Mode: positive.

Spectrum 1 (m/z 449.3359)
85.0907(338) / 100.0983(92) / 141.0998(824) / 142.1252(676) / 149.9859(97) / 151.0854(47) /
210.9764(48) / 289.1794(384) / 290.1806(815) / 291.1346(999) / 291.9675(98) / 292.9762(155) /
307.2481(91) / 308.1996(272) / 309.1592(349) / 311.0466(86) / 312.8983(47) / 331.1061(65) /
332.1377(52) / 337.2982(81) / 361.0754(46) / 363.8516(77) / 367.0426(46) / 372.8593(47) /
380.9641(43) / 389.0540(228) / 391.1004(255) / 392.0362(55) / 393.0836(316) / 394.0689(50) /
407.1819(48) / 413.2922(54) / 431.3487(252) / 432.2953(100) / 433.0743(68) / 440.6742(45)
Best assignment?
Tentative composition C26H45N2O4+. This scan alone may not settle the call. Much of the strong signal is not assigned to this ion. Retention time: 32.7 min.

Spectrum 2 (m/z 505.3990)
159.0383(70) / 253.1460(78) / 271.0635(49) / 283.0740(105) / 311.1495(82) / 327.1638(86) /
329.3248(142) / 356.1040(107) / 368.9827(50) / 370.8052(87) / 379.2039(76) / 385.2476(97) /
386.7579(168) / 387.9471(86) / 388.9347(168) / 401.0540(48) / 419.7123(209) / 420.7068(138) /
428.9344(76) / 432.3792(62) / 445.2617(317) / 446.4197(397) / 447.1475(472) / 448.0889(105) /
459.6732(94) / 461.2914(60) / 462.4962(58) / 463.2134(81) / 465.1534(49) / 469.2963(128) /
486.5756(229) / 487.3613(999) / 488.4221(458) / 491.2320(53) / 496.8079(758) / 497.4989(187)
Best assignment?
Tentative composition C30H53N2O4+. This scan alone may not settle the call. Much of the strong signal is not assigned to this ion. Retention time: 32.7 min.

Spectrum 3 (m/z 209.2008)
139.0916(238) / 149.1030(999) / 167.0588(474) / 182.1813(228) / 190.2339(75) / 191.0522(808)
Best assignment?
Reads as siloxane background ion. This scan alone may not settle the call. Confidence 0.93. Retention time: 32.7 min.

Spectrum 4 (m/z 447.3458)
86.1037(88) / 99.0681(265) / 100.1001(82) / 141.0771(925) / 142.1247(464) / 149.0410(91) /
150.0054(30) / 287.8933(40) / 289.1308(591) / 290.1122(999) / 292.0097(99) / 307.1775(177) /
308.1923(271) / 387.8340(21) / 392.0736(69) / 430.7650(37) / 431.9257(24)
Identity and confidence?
Tentative composition C28H47O4+. This scan alone may not settle the call. Much of the strong signal is not assigned to this ion. Retention time: 32.7 min.

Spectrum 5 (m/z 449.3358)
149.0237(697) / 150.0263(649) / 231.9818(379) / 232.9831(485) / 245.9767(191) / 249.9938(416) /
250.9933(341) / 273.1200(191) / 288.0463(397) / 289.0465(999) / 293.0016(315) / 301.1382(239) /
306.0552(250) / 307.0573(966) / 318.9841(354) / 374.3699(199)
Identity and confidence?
Tentative composition C26H45N2O4+. This scan alone may not settle the call. Retention time: 32.9 min.

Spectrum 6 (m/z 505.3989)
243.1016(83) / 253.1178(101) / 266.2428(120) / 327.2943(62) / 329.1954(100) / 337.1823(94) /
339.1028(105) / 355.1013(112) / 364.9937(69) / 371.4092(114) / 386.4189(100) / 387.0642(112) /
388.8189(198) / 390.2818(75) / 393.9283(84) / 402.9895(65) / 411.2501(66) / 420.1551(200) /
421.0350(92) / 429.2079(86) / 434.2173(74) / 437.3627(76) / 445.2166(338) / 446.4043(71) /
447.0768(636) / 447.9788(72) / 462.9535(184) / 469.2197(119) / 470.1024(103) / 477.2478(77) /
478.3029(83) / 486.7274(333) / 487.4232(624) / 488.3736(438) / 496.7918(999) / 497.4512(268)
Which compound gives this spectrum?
Tentative composition C30H53N2O4+. This scan alone may not settle the call. Much of the strong signal is not assigned to this ion. Retention time: 32.9 min.

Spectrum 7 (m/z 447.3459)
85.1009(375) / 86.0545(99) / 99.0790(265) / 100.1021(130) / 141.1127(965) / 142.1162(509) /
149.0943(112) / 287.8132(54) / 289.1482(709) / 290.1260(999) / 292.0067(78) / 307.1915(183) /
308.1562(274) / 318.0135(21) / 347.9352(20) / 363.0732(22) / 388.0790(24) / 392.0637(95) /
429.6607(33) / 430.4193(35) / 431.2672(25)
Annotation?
Tentative composition C28H47O4+. Much of the strong signal is not assigned to this ion. Retention time: 32.9 min.

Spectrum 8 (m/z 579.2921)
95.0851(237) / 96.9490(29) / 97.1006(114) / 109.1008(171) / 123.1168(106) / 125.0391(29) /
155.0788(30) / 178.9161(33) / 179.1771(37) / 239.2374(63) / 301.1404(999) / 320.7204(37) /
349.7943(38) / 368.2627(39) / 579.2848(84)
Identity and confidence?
Tentative composition C32H44NaO8+. Confidence 0.59. Retention time: 33.0 min.
Peaks: 301.1404: C16H22NaO4+; 239.2374: C16H31O+; 123.1168: C9H15+; 109.1008: C8H13+; 97.1006: C7H13+; 95.0851: C7H11+

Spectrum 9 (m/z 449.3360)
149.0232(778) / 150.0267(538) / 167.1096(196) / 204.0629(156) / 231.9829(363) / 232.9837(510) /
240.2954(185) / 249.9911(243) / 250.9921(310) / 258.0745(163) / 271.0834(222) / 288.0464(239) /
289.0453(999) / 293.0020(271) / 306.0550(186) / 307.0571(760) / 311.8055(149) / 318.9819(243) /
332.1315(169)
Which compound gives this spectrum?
Tentative composition C26H45N2O4+. This scan alone may not settle the call. Retention time: 33.1 min.

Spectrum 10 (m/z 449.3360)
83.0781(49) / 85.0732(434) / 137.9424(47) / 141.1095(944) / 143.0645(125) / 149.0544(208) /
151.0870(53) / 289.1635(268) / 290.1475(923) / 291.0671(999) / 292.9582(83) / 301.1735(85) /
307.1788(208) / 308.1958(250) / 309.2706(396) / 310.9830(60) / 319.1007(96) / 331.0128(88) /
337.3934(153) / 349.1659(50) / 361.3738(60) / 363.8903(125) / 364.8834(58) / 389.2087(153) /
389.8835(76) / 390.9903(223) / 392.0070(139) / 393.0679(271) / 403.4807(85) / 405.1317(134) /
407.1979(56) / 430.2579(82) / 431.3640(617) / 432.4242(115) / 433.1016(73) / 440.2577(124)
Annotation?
Tentative composition C26H45N2O4+. This scan alone may not settle the call. Much of the strong signal is not assigned to this ion. Retention time: 33.1 min.

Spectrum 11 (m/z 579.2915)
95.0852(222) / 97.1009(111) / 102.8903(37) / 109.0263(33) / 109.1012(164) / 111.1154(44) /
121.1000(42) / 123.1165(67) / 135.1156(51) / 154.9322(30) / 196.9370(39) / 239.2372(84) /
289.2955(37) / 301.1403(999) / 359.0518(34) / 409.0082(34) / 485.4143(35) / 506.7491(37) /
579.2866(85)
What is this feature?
Tentative composition C32H44NaO8+. Confidence 0.59. Retention time: 33.2 min.
Peaks: 579.2866: C32H44NaO8+ precursor; 301.1403: C16H22NaO4+; 239.2372: C16H31O+; 123.1165: C9H15+; 109.1012: C8H13+; 97.1009: C7H13+; 95.0852: C7H11+

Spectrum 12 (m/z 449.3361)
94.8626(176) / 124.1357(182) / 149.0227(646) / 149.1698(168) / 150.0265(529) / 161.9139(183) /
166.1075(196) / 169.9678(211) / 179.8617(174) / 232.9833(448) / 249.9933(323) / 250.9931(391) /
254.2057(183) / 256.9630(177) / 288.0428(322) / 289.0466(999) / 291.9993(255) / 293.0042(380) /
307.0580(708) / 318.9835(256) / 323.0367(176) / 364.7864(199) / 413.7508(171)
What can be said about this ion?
Tentative composition C26H45N2O4+. This scan alone may not settle the call. Retention time: 33.3 min.

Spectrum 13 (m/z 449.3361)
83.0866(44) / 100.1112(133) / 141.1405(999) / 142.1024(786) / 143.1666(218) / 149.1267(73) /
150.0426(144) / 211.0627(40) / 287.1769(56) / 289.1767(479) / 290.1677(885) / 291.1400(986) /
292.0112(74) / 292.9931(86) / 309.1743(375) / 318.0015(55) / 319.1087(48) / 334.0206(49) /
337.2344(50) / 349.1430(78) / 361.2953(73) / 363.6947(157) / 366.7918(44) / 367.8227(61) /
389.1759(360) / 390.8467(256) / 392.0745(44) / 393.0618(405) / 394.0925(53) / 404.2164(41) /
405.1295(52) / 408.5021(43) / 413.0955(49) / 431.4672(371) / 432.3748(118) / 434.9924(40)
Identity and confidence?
Tentative composition C26H45N2O4+. This scan alone may not settle the call. Much of the strong signal is not assigned to this ion. Retention time: 33.3 min.

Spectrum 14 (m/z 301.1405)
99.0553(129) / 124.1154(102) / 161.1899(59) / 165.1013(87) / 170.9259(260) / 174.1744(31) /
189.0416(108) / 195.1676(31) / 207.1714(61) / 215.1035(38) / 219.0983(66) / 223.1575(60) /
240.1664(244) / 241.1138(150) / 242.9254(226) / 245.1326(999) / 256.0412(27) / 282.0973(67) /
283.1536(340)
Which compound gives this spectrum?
Tentative composition C16H22NaO4+. This scan alone may not settle the call. Retention time: 33.4 min.

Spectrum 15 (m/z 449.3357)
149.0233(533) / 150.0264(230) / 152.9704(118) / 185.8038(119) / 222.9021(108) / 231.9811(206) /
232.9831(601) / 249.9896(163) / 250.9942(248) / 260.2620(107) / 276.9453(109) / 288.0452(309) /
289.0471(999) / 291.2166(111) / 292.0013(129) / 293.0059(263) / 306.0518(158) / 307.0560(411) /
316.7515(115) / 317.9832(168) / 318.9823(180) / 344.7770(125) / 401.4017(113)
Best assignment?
Tentative composition C26H45N2O4+. This scan alone may not settle the call. Retention time: 33.5 min.

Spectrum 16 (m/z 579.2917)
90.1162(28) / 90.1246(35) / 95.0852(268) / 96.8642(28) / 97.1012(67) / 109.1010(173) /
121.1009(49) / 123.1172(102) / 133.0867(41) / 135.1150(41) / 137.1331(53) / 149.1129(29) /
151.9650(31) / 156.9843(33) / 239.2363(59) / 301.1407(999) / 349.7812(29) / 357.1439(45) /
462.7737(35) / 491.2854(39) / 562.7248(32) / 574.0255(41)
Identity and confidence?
Tentative composition C32H44NaO8+. Confidence 0.59. Retention time: 33.6 min.
Peaks: 301.1407: C16H22NaO4+; 239.2363: C16H31O+; 137.1331: C10H17+; 123.1172: C9H15+; 121.1009: C9H13+; 109.1010: C8H13+; 97.1012: C7H13+; 95.0852: C7H11+

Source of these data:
Organism: Homo sapiens
Preparation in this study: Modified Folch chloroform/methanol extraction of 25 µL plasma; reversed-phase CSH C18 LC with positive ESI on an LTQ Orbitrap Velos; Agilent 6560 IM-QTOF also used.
Extract: modified Folch chloroform/methanol
Material: plasma
Method: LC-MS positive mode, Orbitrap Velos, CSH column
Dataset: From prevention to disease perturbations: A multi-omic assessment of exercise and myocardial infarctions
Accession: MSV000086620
